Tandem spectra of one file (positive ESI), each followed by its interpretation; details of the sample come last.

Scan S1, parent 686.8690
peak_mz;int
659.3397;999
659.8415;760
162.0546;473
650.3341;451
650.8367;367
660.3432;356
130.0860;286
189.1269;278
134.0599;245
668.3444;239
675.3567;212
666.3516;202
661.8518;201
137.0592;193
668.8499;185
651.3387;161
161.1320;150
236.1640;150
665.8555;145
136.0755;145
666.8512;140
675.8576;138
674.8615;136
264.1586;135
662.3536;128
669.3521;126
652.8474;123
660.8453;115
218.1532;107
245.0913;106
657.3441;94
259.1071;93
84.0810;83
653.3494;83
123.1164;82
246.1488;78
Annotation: Small ions: 161.1320 C12H17+, 123.1164 C9H15+, 84.0810 C5H10N+. Eluted at 7.7 min.

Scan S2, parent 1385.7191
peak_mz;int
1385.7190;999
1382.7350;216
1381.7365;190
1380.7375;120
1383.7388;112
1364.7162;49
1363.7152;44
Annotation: Tentative composition C65H101N12O21+. A better scan would help confirm this. Eluted at 7.6 min.

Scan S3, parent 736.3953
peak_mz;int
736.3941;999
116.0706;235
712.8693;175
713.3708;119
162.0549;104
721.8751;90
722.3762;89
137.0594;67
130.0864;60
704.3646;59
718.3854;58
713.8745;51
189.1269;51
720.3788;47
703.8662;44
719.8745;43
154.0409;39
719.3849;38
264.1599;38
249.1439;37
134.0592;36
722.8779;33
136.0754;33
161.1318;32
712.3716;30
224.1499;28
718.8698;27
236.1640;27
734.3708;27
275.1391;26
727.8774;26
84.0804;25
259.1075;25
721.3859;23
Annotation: Losses from the precursor: H2O to 718.3854, CH4O to 704.3646. Small ions: 161.1318 C12H17+, 116.0706 C5H10NO2+, 84.0804 C5H10N+. Eluted at 7.7 min.

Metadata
Species: Corallistidae (sponge)
Sample: extract: dichloromethane-methanol (1:1); method: C18 reversed phase, positive ESI, Bruker ImpactII Qq-TOF; setting: Solomon Islands; material: frozen sponge tissue
Study: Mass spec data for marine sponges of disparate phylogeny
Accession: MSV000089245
